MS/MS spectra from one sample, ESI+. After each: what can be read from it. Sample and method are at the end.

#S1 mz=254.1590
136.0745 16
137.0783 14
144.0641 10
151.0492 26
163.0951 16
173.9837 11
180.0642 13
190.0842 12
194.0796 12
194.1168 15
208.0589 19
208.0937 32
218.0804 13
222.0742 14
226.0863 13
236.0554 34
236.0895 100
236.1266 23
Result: Composition C10H24NO6+; not identified further. A better scan would help confirm this. Retention 89 s.

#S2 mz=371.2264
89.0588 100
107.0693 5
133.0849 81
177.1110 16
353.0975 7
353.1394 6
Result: Tentatively Octaethylene glycol, OCCOCCOCCOCCOCCOCCOCCOCCO (C16H34O9, [M+H]+). Confidence 0.55. Retention 90 s.
Candidates for C16H34O9 [M+H]+, with the chance of each: Octaethylene glycol, OCCOCCOCCOCCOCCOCCOCCOCCO 55%; none of these 45%
Annotated peaks: 89.0588 C4H9O2+; 107.0693 C4H11O3+; 133.0849 C6H13O3+; 177.1110 C8H17O4+ loss of C8H18O5

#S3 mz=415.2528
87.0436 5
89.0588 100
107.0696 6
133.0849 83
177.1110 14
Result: Tentatively Nonaethylene glycol, OCCOCCOCCOCCOCCOCCOCCOCCOCCO (C18H38O10, [M+H]+). Class: Organooxygen compounds. Confidence 0.59. Retention 92 s.
Candidates for C18H38O10 [M+H]+, with the chance of each: Nonaethylene glycol, OCCOCCOCCOCCOCCOCCOCCOCCOCCO 59%; none of these 41%
Annotated peaks: 87.0436 C4H7O2+; 89.0588 C4H9O2+; 107.0696 C4H11O3+; 133.0849 C6H13O3+; 177.1110 C8H17O4+

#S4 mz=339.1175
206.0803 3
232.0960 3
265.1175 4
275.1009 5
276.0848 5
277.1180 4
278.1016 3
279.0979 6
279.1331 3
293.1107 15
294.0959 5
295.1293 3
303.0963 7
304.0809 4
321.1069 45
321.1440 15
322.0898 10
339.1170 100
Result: Likely formula C15H18N2O7 ([M+H]+, ion C15H19N2O7+). A better scan would help confirm this. Confidence 0.81. Retention 93 s.
Annotated peaks: 206.0803 C11H12NO3+ loss of C4H7NO4; 232.0960 C13H14NO3+ loss of C2H5NO4; 265.1175 C13H17N2O4+ loss of C2H2O3; 275.1009 C14H15N2O4+ loss of CH2O2 + H2O; 276.0848 C14H14NO5+ loss of CH5NO2; 293.1107 C14H17N2O5+ loss of CH2O2; 294.0959 C14H16NO6+ loss of CH3NO; 303.0963 C15H15N2O5+ loss of 2 H2O; 321.1069 C15H17N2O6+ loss of H2O; 322.0898 C15H16NO7+ loss of NH3; 339.1170 C15H19N2O7+ (precursor)

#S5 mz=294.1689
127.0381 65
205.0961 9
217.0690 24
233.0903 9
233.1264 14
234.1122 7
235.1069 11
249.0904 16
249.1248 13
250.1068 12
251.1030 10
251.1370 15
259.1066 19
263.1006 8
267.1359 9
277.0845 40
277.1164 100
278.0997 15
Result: Reads as metal adduct ion. A better scan would help confirm this. Confidence 0.69. Retention 94 s.

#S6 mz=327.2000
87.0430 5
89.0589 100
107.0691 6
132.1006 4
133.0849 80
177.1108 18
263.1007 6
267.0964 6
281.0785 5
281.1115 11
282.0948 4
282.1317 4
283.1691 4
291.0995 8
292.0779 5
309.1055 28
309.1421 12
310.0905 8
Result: [M+H]+ of C14H30O8: heptaethylene glycol, OCCOCCOCCOCCOCCOCCOCCO. Class: Organooxygen compounds. A better scan would help confirm this. Confidence 0.92. Retention 95 s.
Candidates for C14H30O8 [M+H]+, with the chance of each: heptaethylene glycol, OCCOCCOCCOCCOCCOCCOCCO 92%; none of these 8%
Annotated peaks: 87.0430 C4H7O2+; 89.0589 C4H9O2+ (*CCOCCO); 107.0691 C4H11O3+ (*OCCOCCO); 133.0849 C6H13O3+ (*CCOCCOCCO); 177.1108 C8H17O4+ (*CCOCCOCCOCCO)

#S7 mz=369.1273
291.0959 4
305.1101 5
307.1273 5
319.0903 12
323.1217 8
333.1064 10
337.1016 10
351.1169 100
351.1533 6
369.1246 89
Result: Tentative formulas, best first: C16H21N2O8+, score 0.82. The first would be C16H20N2O8 as [M+H]+. If C16H21N2O8+: assigned ions: 351.1169 C16H19N2O7+, 337.1016 C15H17N2O7+, 333.1064 C16H17N2O6+, 323.1217 C15H19N2O6+, 319.0903 C15H15N2O6+, 307.1273 C15H19N2O5+, 291.0959 C14H15N2O5+. Retention 97 s.

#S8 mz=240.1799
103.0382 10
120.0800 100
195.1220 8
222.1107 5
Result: Composition C10H26NO5+; not identified further. Class: Organooxygen compounds. A better scan would help confirm this. Confidence 0.97. Retention 99 s.
Annotated peaks: 103.0382 C4H7O3+ loss of C6H19NO2; 195.1220 C8H19O5+ loss of C2H7N

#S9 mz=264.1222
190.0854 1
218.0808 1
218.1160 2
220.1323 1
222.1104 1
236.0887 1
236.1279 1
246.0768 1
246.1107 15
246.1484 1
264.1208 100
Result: Likely formula C14H17NO4 ([M+H]+, ion C14H18NO4+). Confidence 0.72. Retention 102 s.
Annotated peaks: 190.0854 C11H12NO2+ loss of C3H6O2; 218.1160 C13H16NO2+ loss of CH2O2; 220.1323 C13H18NO2+ loss of CO2; 222.1104 C12H16NO3+ loss of C2H2O; 246.1107 C14H16NO3+ loss of H2O; 264.1208 C14H18NO4+ (precursor)

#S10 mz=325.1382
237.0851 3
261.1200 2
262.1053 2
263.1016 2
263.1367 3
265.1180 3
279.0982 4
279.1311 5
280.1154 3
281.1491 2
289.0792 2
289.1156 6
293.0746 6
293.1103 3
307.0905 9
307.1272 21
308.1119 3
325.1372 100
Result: Likely formula C15H20N2O6 ([M+H]+, ion C15H21N2O6+). Confidence 0.78. Retention 103 s.
Annotated peaks: 237.0851 C11H13N2O4+ loss of C4H8O2; 262.1053 C14H16NO4+ loss of CH5NO2; 263.1016 C13H15N2O4+ loss of C2H6O2; 263.1367 C14H19N2O3+ loss of CH2O3; 280.1154 C14H18NO5+ loss of CH3NO; 289.1156 C15H17N2O4+ loss of 2 H2O; 293.1103 C14H17N2O5+ loss of CH4O; 307.1272 C15H19N2O5+ loss of H2O; 308.1119 C15H18NO6+ loss of NH3; 325.1372 C15H21N2O6+ (precursor)

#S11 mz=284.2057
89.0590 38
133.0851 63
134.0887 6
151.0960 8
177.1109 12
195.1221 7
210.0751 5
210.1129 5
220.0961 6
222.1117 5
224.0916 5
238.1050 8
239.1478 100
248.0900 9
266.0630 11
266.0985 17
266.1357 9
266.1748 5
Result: Likely formula C12H26O6 ([M+NH4]+, ion C12H30NO6+). Confidence 0.90. Retention 105 s.
Candidates for C12H26O6 [M+NH4]+, with the chance of each: 3,6,9,12,15-Pentaoxaheptadecan-1-ol, CCOCCOCCOCCOCCOCCO 41%; none of these 59%
Annotated peaks: 89.0590 C4H9O2+ loss of C8H21NO4; 133.0851 C6H13O3+ loss of C6H17NO3; 151.0960 C6H15O4+ loss of C6H15NO2; 195.1221 C8H19O5+ loss of C4H11NO; 239.1478 C10H23O6+ loss of C2H7N

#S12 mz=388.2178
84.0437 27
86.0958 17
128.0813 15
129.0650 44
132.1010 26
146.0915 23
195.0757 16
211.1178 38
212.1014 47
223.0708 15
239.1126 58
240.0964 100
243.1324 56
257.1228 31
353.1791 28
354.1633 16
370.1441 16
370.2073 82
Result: Tentatively Gln-Gln-Ile, CCC(C)C(NC(=O)C(CCC(N)=O)NC(=O)C(N)CCC(N)=O)C(=O)O or a related isomer (C16H29N5O6, [M+H]+). Confidence 0.50. Retention 109 s.
Candidates for C16H29N5O6 [M+H]+, with the chance of each: Gln-Gln-Leu, CC(C)CC(NC(=O)C(CCC(N)=O)NC(=O)C(N)CCC(N)=O)C(=O)O 28%; Gln-Gln-Ile, CCC(C)C(NC(=O)C(CCC(N)=O)NC(=O)C(N)CCC(N)=O)C(=O)O 15%; none of these 57%
Annotated peaks: 84.0437 C4H6NO+; 86.0958 C5H12N+; 128.0813 C5H10N3O+; 129.0650 C5H9N2O2+; 132.1010 C6H14NO2+; 146.0915 C5H12N3O2+; 195.0757 C9H11N2O3+ loss of C7H19N3O3; 211.1178 C9H15N4O2+ loss of C7H15NO4; 212.1014 C9H14N3O3+ loss of C7H16N2O3; 239.1126 C10H15N4O3+ loss of C6H15NO3; 240.0964 C10H14N3O4+ loss of C6H16N2O2; 243.1324 C11H19N2O4+ loss of C5H11N3O2; 257.1228 C10H17N4O4+ loss of C6H13NO2; 353.1791 C16H25N4O5+ loss of H2O + NH3; 370.2073 C16H28N5O5+ loss of H2O

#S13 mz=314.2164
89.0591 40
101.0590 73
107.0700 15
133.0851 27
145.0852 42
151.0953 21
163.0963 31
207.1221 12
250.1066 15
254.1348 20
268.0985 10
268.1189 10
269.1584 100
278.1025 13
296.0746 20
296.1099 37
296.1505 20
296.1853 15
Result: Likely formula C13H28O7 ([M+NH4]+, ion C13H32NO7+). Confidence 0.80. Retention 110 s.
Annotated peaks: 89.0591 C4H9O2+; 101.0590 C5H9O2+; 107.0700 C4H11O3+; 133.0851 C6H13O3+ loss of C7H19NO4; 145.0852 C7H13O3+ loss of C6H19NO4; 151.0953 C6H15O4+ loss of C7H17NO3; 163.0963 C7H15O4+ loss of C6H17NO3; 269.1584 C11H25O7+ loss of C2H7N

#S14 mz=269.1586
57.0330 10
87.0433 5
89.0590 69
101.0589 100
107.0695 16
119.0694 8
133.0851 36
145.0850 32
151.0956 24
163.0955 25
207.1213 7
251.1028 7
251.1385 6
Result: Tentative formulas, best first: C11H25O7+, score 0.77. The first would be C11H24O7 as [M+H]+. If C11H25O7+: peaks explained: 207.1213 C9H19O5+, 163.0955 C7H15O4+, 151.0956 C6H15O4+, 145.0850 C7H13O3+, 133.0851 C6H13O3+, 119.0694 C5H11O3+, 107.0695 C4H11O3+, 101.0589 C5H9O2+, 89.0590 C4H9O2+, 87.0433 C4H7O2+, 57.0330 C3H5O+. Retention 111 s.

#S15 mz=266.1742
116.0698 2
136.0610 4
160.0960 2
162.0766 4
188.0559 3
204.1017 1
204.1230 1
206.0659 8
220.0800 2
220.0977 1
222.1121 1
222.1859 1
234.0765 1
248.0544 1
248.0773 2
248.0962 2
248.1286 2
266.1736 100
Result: Tentative composition C15H24NO3+. A better scan would help confirm this. Retention 112 s.

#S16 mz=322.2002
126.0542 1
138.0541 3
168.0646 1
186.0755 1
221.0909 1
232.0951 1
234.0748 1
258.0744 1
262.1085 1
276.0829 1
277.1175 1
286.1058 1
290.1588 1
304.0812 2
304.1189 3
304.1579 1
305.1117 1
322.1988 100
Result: Tentative composition C18H28NO4+. A better scan would help confirm this. Retention 112 s.

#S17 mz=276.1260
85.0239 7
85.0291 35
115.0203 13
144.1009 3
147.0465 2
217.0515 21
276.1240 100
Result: Tentative composition C12H22NO4S+. A better scan would help confirm this. Retention 113 s.

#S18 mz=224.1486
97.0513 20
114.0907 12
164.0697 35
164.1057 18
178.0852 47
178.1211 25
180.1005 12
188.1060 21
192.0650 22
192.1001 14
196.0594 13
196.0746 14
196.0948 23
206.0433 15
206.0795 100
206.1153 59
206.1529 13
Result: Not annotated. Retention 116 s.

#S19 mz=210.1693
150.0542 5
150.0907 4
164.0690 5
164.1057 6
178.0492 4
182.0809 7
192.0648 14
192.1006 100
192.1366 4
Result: Tentative composition C9H24NO4+. This ion alone may not settle the call. Retention 119 s.

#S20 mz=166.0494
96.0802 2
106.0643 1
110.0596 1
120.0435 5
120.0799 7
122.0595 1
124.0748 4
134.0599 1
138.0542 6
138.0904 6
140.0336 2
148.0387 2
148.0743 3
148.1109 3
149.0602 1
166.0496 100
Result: Tentative composition C8H8NO3+. Retention 122 s.

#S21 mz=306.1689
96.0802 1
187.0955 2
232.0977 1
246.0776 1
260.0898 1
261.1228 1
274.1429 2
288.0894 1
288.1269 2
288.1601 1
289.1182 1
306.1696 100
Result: Tentative composition C17H24NO4+. A better scan would help confirm this. Retention 125 s.

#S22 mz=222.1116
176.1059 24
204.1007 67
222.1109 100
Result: Likely formula C12H15NO3 ([M+H]+, ion C12H16NO3+). Confidence 0.90. Retention 129 s.
Annotated peaks: 176.1059 C11H14NO+ loss of CH2O2; 204.1007 C12H14NO2+ loss of H2O; 222.1109 C12H16NO3+ (precursor)

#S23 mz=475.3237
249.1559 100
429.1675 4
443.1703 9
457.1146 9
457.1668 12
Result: Tentative composition C24H44N4NaO4+. This ion alone may not settle the call. Confidence 0.85. Retention 137 s.
Annotated peaks: 249.1559 C12H22N2NaO2+

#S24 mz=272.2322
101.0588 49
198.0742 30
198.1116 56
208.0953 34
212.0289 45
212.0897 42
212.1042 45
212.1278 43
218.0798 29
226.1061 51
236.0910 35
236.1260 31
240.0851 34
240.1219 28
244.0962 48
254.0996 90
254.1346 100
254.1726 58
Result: Tentative composition C14H30N3O2+. A better scan would help confirm this. Retention 137 s.

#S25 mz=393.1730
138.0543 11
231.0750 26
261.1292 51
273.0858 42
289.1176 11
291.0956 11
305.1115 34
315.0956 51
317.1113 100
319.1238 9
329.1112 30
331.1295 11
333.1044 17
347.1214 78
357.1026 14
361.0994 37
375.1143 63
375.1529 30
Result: Losses from the precursor: C5H8O4 to 261.1292. Small ions: 138.0543 C7H8NO2+. Retention 139 s.

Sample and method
Source given for the study: environmental samples
Instrument: LTQ Orbitrap Elite
Study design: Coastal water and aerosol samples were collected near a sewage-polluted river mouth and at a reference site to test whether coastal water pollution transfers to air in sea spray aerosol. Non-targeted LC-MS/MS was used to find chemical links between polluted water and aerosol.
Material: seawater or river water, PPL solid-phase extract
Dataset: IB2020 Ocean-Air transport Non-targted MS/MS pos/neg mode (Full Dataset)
